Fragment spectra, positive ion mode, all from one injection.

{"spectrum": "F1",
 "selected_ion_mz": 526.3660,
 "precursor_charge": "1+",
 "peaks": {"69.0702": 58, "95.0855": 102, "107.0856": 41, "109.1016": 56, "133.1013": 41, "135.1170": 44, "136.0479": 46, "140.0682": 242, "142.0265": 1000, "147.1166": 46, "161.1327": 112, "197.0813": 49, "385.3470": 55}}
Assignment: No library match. No confident formula. By mass alone: 161.1327 C12H17+, 109.1016 C8H13+, 95.0855 C7H11+, 69.0702 C5H9+. Retention time: 328 s.

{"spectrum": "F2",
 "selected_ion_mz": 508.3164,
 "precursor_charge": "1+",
 "peaks": {"75.0263": 22, "86.0962": [26, "C5H12N+"], "104.1070": [196, "C5H14NO+"], "105.1102": 22, "109.1015": [20, "C8H13+"], "112.8394": 22, "113.0307": 20, "116.0041": 19, "147.9379": 20, "175.9840": 23, "184.0731": 222, "345.2504": 23, "384.2543": 32, "508.3184": [1000, "C26H48NNaO5P+ (precursor)"]}}
Assignment: Tentative composition C26H48NNaO5P+. Another ion of the same compound would help confirm this. Retention time: 368 s.

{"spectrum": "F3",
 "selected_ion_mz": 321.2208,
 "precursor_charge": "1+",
 "peaks": {"81.0698": [141, "C6H9+"], "95.0854": [450, "C7H11+"], "109.1014": [218, "C8H13+"], "119.0856": [140, "C9H11+"], "126.0918": 127, "169.1016": [553, "C13H13+"], "195.1171": [378, "C15H15+"], "213.1276": [1000, "C15H17O+"], "239.1435": [308, "C17H19O+ (loss of C6H10)"], "277.1953": [550, "C21H25+ (loss of C2H4O)"], "285.2224": 127, "302.2506": 318, "303.2088": 273, "321.2202": [640, "C23H29O+ (precursor)"]}}
Assignment: Tentative composition C23H29O+. Retention time: 255 s.
Chance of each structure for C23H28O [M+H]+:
- CC1=CC2=CCC3=C(CCC45C(=O)CCC4(C)CC=C35)C2(C)CC1 0.10
- other 0.90

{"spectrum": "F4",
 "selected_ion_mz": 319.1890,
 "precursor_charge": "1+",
 "peaks": {"93.0700": [49, "C7H9+"], "97.1011": [67, "C7H13+"], "125.0961": [74, "C8H13O+"], "137.0966": [60, "C9H13O+"], "149.0962": [110, "C10H13O+"], "165.0912": [1000, "C10H13O2+"], "166.0953": 68, "177.0913": [101, "C11H13O2+"], "189.0913": [95, "C12H13O2+"], "203.1066": [240, "C13H15O2+"], "273.1481": [51, "C17H21O3+ (loss of C2H6O)"], "283.1686": [206, "C19H23O2+ (loss of 2 H2O)"], "301.1793": [174, "C19H25O3+ (loss of H2O)"], "319.1925": [62, "C19H27O4+ (precursor)"]}}
Assignment: Likely formula C19H26O4 ([M+H]+, ion C19H27O4+). Retention time: 294 s.
Chance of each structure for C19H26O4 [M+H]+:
- Cc1c(C)c2c(c(C)c1O)C=CC(C)(CCCC(C)C(=O)O)O2 (in silico) 0.12
- other 0.88

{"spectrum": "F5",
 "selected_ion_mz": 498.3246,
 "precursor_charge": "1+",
 "peaks": {"75.0266": [1000, "C3H7S+"], "92.0529": [285, "C3H10NS+"], "95.0857": [137, "C7H11+"], "126.0220": [490, "C2H8NO3S+"], "159.1171": [150, "C12H15+"], "208.0640": [167, "C7H14NO4S+"], "209.1323": [238, "C16H17+"], "227.1427": [156, "C16H19O+"], "319.2409": [203, "C24H31+"], "335.2368": [220, "C24H31O+"], "337.2520": [534, "C24H33O+"], "426.2852": 156, "444.2937": [268, "C27H42NO2S+ (loss of 3 H2O)"], "462.2609": 429}}
Assignment: Likely formula C27H47NO5S ([M+H]+, ion C27H48NO5S+). Class: Steroids and steroid derivatives. Retention time: 275 s.
Chance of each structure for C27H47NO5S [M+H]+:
- CSCCNC(=O)CCC(CO)C1CCC2C3C(O)CC4CC(O)CCC4(C)C3CC(O)C12C (in silico) 0.13
- CC(CCC(=O)NCCS(C)=O)C1CCC2C3C(O)CC4CC(O)CCC4(C)C3CC(O)C12C 0.04
- other 0.83

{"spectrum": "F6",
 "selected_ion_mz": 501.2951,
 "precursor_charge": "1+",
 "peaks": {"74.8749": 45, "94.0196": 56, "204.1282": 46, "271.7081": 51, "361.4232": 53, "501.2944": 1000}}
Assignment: Tentative composition C24H47NaO7P+. Another ion of the same compound would help confirm this. Retention time: 380 s.

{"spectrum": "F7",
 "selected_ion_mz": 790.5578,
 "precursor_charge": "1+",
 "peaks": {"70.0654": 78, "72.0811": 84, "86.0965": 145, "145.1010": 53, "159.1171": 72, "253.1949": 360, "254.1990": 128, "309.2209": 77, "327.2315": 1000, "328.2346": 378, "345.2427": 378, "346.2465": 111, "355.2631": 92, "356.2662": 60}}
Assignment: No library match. No confident formula. By mass alone: 159.1171 C12H15+, 145.1010 C11H13+, 86.0965 C5H12N+, 72.0811 C4H10N+, 70.0654 C4H8N+. Retention time: 270 s.

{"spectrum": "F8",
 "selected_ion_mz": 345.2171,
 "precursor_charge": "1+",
 "peaks": {"95.0857": [80, "C7H11+"], "146.0602": [207, "C9H8NO+"], "147.0552": [235, "C8H7N2O+"], "161.0709": [50, "C9H9N2O+"], "180.1020": [598, "C10H14NO2+"], "202.0845": 94, "206.0686": 46, "219.0770": [179, "C11H11N2O3+"], "284.2005": [288, "C19H26NO+ (loss of CH3NO2)"], "285.1959": [919, "C18H25N2O+ (loss of C2H4O2)"], "286.1991": 89, "303.1706": [44, "C17H23N2O3+ (loss of C3H6)"], "327.2033": 44, "345.2176": [1000, "C20H29N2O3+ (precursor)"]}}
Assignment: Likely formula C20H28N2O3 ([M+H]+, ion C20H29N2O3+). This scan alone may not settle the call. Retention time: 304 s.

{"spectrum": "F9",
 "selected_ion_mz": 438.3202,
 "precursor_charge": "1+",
 "peaks": {"81.0701": [76, "C6H9+"], "95.0855": [170, "C7H11+"], "105.0699": [133, "C8H9+"], "107.0855": [154, "C8H11+"], "119.0857": [182, "C9H11+"], "121.1010": [75, "C9H13+"], "145.1012": [162, "C11H13+"], "147.1170": [124, "C11H15+"], "159.1169": [141, "C12H15+"], "203.1438": [129, "C14H19O+"], "213.1638": [71, "C16H21+"], "355.2635": [1000, "C24H35O2+ (loss of CH9NO3)"], "356.2678": 192, "373.2767": 331}}
Assignment: Tentative composition C25H44NO5+. Retention time: 282 s.

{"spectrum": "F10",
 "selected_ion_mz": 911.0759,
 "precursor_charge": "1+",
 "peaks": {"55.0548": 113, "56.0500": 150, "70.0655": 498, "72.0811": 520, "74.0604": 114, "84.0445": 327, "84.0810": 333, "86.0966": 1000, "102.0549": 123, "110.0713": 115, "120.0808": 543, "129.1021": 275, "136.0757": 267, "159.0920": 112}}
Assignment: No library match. No confident formula. By mass alone: 159.0920 C10H11N2+, 136.0757 C8H10NO+, 120.0808 C8H10N+, 110.0713 C5H8N3+, 102.0549 C4H8NO2+, 86.0966 C5H12N+, 84.0810 C5H10N+, 84.0445 C4H6NO+, 74.0604 C3H8NO+, 72.0811 C4H10N+, 70.0655 C4H8N+, 56.0500 C3H6N+, 55.0548 C4H7+. Retention time: 306 s.

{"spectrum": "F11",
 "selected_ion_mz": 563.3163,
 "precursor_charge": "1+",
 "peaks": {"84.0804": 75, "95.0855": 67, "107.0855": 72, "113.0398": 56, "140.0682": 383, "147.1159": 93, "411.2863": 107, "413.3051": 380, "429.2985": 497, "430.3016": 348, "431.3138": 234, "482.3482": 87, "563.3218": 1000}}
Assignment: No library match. No confident formula. By mass alone: 107.0855 C8H11+, 95.0855 C7H11+, 84.0804 C5H10N+. Retention time: 263 s.

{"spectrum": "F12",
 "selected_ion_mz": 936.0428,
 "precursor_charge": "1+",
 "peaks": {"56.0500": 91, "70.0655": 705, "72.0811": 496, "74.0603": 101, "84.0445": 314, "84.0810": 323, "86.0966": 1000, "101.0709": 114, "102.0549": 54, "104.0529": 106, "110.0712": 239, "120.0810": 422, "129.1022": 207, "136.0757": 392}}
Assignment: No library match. No confident formula. By mass alone: 136.0757 C8H10NO+, 129.1022 C6H13N2O+, 120.0810 C8H10N+, 110.0712 C5H8N3+, 102.0549 C4H8NO2+, 101.0709 C4H9N2O+, 86.0966 C5H12N+, 84.0810 C5H10N+, 84.0445 C4H6NO+, 74.0603 C3H8NO+, 72.0811 C4H10N+, 70.0655 C4H8N+, 56.0500 C3H6N+. Retention time: 274 s.

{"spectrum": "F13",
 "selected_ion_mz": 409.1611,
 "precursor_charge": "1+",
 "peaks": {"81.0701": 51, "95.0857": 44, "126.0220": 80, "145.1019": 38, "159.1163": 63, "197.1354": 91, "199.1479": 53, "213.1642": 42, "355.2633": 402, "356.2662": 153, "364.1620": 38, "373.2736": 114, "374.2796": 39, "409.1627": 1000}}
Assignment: Tentative composition C22H26NaO6+. Retention time: 289 s.

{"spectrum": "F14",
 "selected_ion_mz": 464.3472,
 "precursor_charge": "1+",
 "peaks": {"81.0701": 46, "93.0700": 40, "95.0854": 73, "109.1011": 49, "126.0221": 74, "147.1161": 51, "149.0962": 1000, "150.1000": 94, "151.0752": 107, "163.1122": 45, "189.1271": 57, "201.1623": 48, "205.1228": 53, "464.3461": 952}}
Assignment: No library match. Tentative formulas, best first: C26H46N3O4+ 0.51. The first would be C26H45N3O4 as [M+H]+. Under C26H46N3O4+: main product ions: 205.1228 C13H17O2+, 189.1271 C13H17O+, 163.1122 C11H15O+, 151.0752 C9H11O2+, 149.0962 C10H13O+, 147.1161 C11H15+, 109.1011 C8H13+, 95.0854 C7H11+, 93.0700 C7H9+, 81.0701 C6H9+. Retention time: 364 s.

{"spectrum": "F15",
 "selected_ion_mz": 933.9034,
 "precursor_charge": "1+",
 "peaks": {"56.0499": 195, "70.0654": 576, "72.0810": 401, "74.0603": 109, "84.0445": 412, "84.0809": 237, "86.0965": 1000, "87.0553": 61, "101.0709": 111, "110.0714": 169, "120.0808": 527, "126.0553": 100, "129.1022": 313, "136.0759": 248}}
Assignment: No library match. No confident formula. By mass alone: 136.0759 C8H10NO+, 126.0553 C6H8NO2+, 120.0808 C8H10N+, 110.0714 C5H8N3+, 101.0709 C4H9N2O+, 87.0553 C3H7N2O+, 86.0965 C5H12N+, 84.0809 C5H10N+, 84.0445 C4H6NO+, 74.0603 C3H8NO+, 72.0810 C4H10N+, 70.0654 C4H8N+, 56.0499 C3H6N+. Retention time: 301 s.

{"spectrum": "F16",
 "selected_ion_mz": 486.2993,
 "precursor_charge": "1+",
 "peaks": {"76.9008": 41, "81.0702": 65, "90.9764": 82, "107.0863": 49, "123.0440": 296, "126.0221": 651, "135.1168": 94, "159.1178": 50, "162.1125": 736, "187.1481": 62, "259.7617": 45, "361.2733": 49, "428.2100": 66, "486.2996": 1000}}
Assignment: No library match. Tentative formulas, best first: C24H44N3O5S+ 0.27. By mass alone: 135.1168 C10H15+, 123.0440 C7H7O2+, 107.0863 C8H11+, 81.0702 C6H9+. Retention time: 337 s.

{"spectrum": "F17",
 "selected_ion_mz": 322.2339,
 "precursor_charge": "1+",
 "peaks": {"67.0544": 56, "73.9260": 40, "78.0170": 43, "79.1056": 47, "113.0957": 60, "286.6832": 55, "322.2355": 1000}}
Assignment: Tentative composition C17H33NNaO3+. Another ion of the same compound would help confirm this. Retention time: 368 s.

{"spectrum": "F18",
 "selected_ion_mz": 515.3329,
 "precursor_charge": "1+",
 "peaks": {"64.0823": 20, "81.0699": [29, "C6H9+"], "119.0862": [21, "C9H11+"], "126.0216": 24, "145.1008": [30, "C11H13+"], "161.1326": [33, "C12H17+"], "162.1125": [353, "C7H16NO3+"], "187.1482": [30, "C14H19+"], "280.3036": 25, "329.2069": [32, "C16H29N2O5+"], "337.2503": [32, "C19H33N2O3+"], "462.2653": 37, "497.3241": [38, "C26H45N2O7+ (loss of H2O)"], "515.3345": [1000, "C26H47N2O8+ (precursor)"]}}
Assignment: Tentative composition C26H47N2O8+. Retention time: 290 s.
Chance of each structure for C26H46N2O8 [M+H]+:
- CC1CCN2C(C)(CO)C(O)CCC2(C)C12CCC(CO)(CC(=O)OC(CC(=O)[O-])C[N+](C)(C)C)O2 (in silico) 0.11
- other 0.89

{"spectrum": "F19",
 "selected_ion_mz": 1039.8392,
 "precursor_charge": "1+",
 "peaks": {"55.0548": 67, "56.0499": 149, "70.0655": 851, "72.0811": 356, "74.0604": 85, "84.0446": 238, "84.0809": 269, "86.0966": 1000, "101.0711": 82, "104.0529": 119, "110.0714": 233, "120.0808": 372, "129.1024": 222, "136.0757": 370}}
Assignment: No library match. No confident formula. By mass alone: 136.0757 C8H10NO+, 129.1024 C6H13N2O+, 120.0808 C8H10N+, 110.0714 C5H8N3+, 101.0711 C4H9N2O+, 86.0966 C5H12N+, 84.0809 C5H10N+, 84.0446 C4H6NO+, 74.0604 C3H8NO+, 72.0811 C4H10N+, 70.0655 C4H8N+, 56.0499 C3H6N+, 55.0548 C4H7+. Retention time: 272 s.

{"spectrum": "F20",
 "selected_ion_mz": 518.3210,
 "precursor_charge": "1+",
 "peaks": {"57.0704": [157, "C4H9+"], "71.0857": [79, "C5H11+"], "73.0685": 40, "81.0700": [69, "C6H9+"], "85.1011": [80, "C6H13+"], "86.0965": [477, "C5H12N+"], "95.0855": [87, "C7H11+"], "146.9819": [1000, "C2H5NaO4P+"], "313.2728": [484, "C19H37O3+"], "444.7311": 45, "449.2560": 68, "459.2492": [559, "C21H41NaO7P+ (loss of C3H9N)"], "460.2516": 47, "518.3195": [198, "C24H50NNaO7P+ (precursor)"]}}
Assignment: Likely the lipid LPC 16:0 (C24H50NO7P, [M+Na]+). Retention time: 368 s.

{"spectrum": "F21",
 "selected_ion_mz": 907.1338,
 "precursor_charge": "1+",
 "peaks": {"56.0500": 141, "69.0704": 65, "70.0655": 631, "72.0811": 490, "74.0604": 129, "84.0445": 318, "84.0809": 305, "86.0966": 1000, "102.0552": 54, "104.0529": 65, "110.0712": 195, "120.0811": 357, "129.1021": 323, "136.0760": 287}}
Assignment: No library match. No confident formula. By mass alone: 136.0760 C8H10NO+, 120.0811 C8H10N+, 110.0712 C5H8N3+, 102.0552 C4H8NO2+, 86.0966 C5H12N+, 84.0809 C5H10N+, 84.0445 C4H6NO+, 74.0604 C3H8NO+, 72.0811 C4H10N+, 70.0655 C4H8N+, 69.0704 C5H9+, 56.0500 C3H6N+. Retention time: 276 s.

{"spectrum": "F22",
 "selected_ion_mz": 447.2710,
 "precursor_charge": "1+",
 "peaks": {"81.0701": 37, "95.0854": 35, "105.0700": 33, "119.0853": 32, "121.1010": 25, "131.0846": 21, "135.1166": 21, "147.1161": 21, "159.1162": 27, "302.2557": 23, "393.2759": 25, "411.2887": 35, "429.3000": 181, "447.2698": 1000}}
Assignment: Likely formula C24H40O6 ([M+Na]+, ion C24H40NaO6+). Retention time: 277 s.

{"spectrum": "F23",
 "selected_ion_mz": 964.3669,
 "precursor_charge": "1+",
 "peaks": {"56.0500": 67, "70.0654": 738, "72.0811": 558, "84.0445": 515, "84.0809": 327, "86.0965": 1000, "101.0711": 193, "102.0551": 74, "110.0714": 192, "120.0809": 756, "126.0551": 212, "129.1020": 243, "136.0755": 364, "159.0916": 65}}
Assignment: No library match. No confident formula. By mass alone: 159.0916 C10H11N2+, 126.0551 C6H8NO2+, 120.0809 C8H10N+, 110.0714 C5H8N3+, 102.0551 C4H8NO2+, 101.0711 C4H9N2O+, 86.0965 C5H12N+, 84.0809 C5H10N+, 84.0445 C4H6NO+, 72.0811 C4H10N+, 70.0654 C4H8N+, 56.0500 C3H6N+. Retention time: 324 s.

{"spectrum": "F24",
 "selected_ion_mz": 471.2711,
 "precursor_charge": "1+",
 "peaks": {"57.0704": [125, "C4H9+"], "69.0701": [63, "C5H9+"], "71.0859": [54, "C5H11+"], "81.0702": [71, "C6H9+"], "95.0856": [155, "C7H11+"], "109.1015": [121, "C8H13+"], "119.0859": [43, "C9H11+"], "123.1169": [42, "C9H15+"], "159.1172": [41, "C12H15+"], "187.1481": [57, "C14H19+"], "299.2579": [1000, "C18H35O3+"], "300.2613": 41, "449.2571": 45}}
Assignment: Likely the lipid LPG 15:0 (C21H43O9P, [M+H]+). Retention time: 351 s.

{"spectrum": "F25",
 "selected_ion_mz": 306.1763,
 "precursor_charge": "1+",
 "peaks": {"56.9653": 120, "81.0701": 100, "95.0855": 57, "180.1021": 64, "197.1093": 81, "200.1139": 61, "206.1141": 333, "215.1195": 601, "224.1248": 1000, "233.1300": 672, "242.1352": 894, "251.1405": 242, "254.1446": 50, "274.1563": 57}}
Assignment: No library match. No confident formula. By mass alone: 95.0855 C7H11+, 81.0701 C6H9+. Retention time: 271 s.

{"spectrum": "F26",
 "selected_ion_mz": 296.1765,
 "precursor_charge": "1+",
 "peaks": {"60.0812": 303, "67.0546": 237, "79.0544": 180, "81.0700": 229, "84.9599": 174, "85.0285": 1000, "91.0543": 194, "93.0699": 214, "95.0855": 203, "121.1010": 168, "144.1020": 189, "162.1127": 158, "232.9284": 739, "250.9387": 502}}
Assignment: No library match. No confident formula. By mass alone: 121.1010 C9H13+, 95.0855 C7H11+, 93.0699 C7H9+, 91.0543 C7H7+, 85.0285 C4H5O2+, 81.0700 C6H9+, 79.0544 C6H7+, 67.0546 C5H7+, 60.0812 C3H10N+. Retention time: 303 s.

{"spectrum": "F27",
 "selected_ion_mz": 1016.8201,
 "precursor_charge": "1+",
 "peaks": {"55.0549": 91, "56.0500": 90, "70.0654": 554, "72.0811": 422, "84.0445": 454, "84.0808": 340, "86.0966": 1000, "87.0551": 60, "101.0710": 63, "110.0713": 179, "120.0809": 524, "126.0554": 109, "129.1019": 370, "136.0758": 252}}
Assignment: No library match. No confident formula. By mass alone: 136.0758 C8H10NO+, 126.0554 C6H8NO2+, 120.0809 C8H10N+, 110.0713 C5H8N3+, 101.0710 C4H9N2O+, 87.0551 C3H7N2O+, 86.0966 C5H12N+, 84.0808 C5H10N+, 84.0445 C4H6NO+, 72.0811 C4H10N+, 70.0654 C4H8N+, 56.0500 C3H6N+, 55.0549 C4H7+. Retention time: 320 s.

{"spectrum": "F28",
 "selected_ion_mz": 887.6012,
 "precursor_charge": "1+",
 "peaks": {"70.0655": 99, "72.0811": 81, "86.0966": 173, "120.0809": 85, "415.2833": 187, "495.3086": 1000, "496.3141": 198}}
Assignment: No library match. No confident formula. By mass alone: 120.0809 C8H10N+, 86.0966 C5H12N+, 72.0811 C4H10N+, 70.0655 C4H8N+. Retention time: 345 s.

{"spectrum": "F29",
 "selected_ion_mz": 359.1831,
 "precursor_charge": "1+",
 "peaks": {"81.0701": [23, "C6H9+"], "93.0698": [21, "C7H9+"], "95.0853": [49, "C7H11+"], "105.0700": [14, "C8H9+"], "107.0851": [14, "C8H11+"], "109.1010": [19, "C8H13+"], "121.1011": [16, "C9H13+"], "135.1168": [14, "C10H15+"], "137.0591": [19, "C8H9O2+"], "161.1330": [15, "C12H17+"], "175.1479": [14, "C13H19+"], "341.1737": [123, "C19H26NaO4+ (loss of H2O)"], "341.2480": 20, "359.1829": [1000, "C19H28NaO5+ (precursor)"]}}
Assignment: Likely formula C19H28O5 ([M+Na]+, ion C19H28NaO5+). Retention time: 295 s.
